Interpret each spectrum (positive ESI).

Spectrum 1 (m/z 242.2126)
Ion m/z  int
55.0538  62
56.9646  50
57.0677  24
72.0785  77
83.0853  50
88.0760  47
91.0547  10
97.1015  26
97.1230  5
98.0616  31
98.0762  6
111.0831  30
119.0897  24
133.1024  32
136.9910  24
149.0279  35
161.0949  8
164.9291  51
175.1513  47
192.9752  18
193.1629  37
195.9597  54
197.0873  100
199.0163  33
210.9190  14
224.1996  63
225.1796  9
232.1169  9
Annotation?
The ion is C14H28NO2+. Some main peaks are unassigned, so the spectrum may be mixed. It comes off at 14.8 min.

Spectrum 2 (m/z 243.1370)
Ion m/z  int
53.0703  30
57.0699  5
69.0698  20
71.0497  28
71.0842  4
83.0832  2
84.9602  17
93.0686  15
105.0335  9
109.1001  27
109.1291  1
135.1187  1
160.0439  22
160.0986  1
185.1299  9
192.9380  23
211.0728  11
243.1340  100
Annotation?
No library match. No confident formula. It comes off at 14.7 min.

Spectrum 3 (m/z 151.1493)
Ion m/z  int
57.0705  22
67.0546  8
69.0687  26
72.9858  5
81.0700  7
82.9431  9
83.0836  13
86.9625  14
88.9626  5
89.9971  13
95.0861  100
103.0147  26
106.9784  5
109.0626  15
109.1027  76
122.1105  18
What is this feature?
The ion is C11H19+. This scan alone may not settle the call. Some main peaks are unassigned, so the spectrum may be mixed. It comes off at 14.7 min.

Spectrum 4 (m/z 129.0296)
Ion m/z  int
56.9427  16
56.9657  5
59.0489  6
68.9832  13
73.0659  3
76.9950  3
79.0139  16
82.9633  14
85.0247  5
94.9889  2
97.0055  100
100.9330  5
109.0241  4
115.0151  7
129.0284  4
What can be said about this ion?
Tentative composition C4H5N2O3+. This scan alone may not settle the call. Some main peaks are unassigned, so the spectrum may be mixed. It comes off at 14.9 min.

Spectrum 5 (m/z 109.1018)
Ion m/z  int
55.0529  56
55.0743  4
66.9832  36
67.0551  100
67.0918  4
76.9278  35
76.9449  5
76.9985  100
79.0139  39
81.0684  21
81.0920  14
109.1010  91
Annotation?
The ion is C8H13+. This scan alone may not settle the call. It comes off at 14.7 min.

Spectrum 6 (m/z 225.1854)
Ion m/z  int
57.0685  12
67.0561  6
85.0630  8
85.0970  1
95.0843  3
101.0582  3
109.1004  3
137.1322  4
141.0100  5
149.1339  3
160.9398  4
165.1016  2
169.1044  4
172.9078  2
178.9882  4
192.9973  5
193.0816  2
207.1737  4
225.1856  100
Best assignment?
The ion is C14H25O2+. This scan alone may not settle the call. It comes off at 14.9 min.

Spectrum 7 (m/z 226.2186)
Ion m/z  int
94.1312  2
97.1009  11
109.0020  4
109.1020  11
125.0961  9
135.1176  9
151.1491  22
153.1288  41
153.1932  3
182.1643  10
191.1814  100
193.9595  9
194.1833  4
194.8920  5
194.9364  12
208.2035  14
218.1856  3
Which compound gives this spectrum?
The ion is C14H28NO+. This scan alone may not settle the call. It comes off at 14.7 min.

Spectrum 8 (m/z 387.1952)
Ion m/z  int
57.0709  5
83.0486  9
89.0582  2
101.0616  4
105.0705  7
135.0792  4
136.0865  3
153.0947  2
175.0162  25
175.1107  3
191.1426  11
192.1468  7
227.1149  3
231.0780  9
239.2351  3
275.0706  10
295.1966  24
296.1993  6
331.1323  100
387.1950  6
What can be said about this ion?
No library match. No confident formula. Losses from the precursor: C4H8 to 331.1323. It comes off at 14.8 min.

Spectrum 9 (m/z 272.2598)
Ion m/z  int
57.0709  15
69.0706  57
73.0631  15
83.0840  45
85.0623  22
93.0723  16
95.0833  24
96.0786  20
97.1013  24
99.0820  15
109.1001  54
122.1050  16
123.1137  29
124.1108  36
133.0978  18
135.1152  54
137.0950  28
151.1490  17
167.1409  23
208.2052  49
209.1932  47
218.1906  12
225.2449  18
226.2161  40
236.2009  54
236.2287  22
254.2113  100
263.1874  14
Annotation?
The ion is C16H34NO2+. Some main peaks are unassigned, so the spectrum may be mixed. It comes off at 14.7 min.

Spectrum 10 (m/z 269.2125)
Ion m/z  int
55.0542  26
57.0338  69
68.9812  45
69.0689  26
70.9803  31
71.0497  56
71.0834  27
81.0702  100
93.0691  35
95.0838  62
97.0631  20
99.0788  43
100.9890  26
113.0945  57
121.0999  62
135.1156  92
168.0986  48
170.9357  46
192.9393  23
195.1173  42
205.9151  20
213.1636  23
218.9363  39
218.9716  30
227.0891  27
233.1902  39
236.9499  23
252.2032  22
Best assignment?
The ion is C16H29O3+. Some main peaks are unassigned, so the spectrum may be mixed. It comes off at 14.9 min.

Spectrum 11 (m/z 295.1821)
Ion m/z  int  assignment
55.0547  6  C4H7+
57.0706  30  C4H9+
81.0720  12
86.9924  9
87.9798  5
93.0700  13  C7H9+
95.0850  25  C7H11+
107.0840  32
121.1006  14
125.0956  5  C8H13O+
128.9875  5
133.0983  10
135.1179  100  C10H15+
149.0828  10
153.1287  18  C10H17O+
154.9661  6
161.0960  11  C11H13O+
175.1512  5
181.0732  7
189.1082  7
201.1558  8
221.1068  7
233.1687  7
239.0957  8
245.0577  8
259.1530  35
264.9776  5
277.1628  8
What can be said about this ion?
Likely formula C19H22N2O ([M+H]+, ion C19H23N2O+). Estimated probability 0.84. It comes off at 14.7 min.

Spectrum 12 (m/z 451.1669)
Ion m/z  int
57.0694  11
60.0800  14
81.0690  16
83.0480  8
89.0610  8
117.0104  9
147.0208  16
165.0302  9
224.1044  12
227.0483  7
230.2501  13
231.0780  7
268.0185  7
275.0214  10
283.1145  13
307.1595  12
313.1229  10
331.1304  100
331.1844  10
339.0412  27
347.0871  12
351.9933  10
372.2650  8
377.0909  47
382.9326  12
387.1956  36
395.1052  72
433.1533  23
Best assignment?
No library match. Ranked ion formulas (unconfirmed): C20H27N4O6S+ (score 0.09, explains 65%). It comes off at 14.8 min.

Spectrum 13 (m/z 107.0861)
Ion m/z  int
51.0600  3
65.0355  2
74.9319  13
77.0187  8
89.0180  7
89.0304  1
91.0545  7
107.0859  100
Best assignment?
Tentative composition C8H11+. It comes off at 14.9 min.

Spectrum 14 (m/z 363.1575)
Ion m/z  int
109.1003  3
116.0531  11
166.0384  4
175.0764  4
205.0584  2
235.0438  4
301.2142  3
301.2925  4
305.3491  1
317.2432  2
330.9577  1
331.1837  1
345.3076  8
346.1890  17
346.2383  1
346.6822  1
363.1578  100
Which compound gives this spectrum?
Tentative composition C21H24NaO4+. This ion alone may not settle the call. It comes off at 14.8 min.

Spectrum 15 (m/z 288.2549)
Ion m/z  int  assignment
56.0488  1
57.0694  4  C4H9+
74.0612  18  C3H8NO+
85.1013  2  C6H13+
88.0764  29  C4H10NO+
102.0533  2
120.0655  13  C4H10NO3+
242.2491  40  C15H32NO+ (loss of CH2O2)
270.2426  11  C16H32NO2+ (loss of H2O)
288.2556  100  C16H34NO3+ (precursor)
What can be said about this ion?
Likely formula C16H33NO3 ([M+H]+, ion C16H34NO3+). Class: Carboxylic acids and derivatives. Estimated probability 0.95. It comes off at 14.9 min.
Candidates for C16H33NO3 [M+H]+, with the chance of each: 25% 2-[dodecyl(2-hydroxyethyl)amino]acetic acid, CCCCCCCCCCCCN(CCO)CC(=O)O; 75% not listed

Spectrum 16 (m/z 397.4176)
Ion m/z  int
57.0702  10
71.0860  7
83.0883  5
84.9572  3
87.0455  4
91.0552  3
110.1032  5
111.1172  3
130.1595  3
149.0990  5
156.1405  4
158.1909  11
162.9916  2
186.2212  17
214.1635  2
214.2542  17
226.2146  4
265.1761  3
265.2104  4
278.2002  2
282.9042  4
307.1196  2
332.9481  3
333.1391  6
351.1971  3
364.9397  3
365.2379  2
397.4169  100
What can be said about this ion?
The ion is C25H53N2O+. This scan alone may not settle the call. It comes off at 14.7 min.

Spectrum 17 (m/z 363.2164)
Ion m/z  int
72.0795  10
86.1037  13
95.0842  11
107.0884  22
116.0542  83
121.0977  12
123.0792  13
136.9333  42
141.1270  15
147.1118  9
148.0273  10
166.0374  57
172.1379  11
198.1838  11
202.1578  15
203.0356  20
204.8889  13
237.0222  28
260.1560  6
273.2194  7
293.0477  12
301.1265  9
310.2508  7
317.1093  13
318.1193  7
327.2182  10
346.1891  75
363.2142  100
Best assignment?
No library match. No confident formula. Losses from the precursor: NH3 to 346.1891. It comes off at 14.8 min.

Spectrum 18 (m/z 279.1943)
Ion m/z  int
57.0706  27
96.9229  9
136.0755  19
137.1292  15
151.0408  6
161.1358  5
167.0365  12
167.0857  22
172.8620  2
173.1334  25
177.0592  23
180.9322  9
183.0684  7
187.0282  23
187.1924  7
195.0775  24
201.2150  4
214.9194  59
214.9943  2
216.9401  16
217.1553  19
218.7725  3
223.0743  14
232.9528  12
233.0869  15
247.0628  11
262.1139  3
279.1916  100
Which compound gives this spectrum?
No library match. No confident formula. It comes off at 14.7 min.

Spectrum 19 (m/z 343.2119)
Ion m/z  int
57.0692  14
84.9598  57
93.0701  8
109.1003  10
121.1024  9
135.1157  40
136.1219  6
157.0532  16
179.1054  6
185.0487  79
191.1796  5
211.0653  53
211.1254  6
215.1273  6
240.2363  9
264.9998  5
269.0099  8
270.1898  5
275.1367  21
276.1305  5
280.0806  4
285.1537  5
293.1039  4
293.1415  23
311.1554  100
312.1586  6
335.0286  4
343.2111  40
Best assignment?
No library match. No confident formula. It comes off at 14.8 min.

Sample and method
Organism: Mus musculus
MS platform: 6545 Q-TOF LC/MS
Extract: chloroform-methanol-water (1:3:1)
Health: ARDS
Latitude and longitude as deposited: 40.00 N, 83.02 W
Treatment: ARDS, LPS
Material: bronchoalveolar lavage fluid
Title: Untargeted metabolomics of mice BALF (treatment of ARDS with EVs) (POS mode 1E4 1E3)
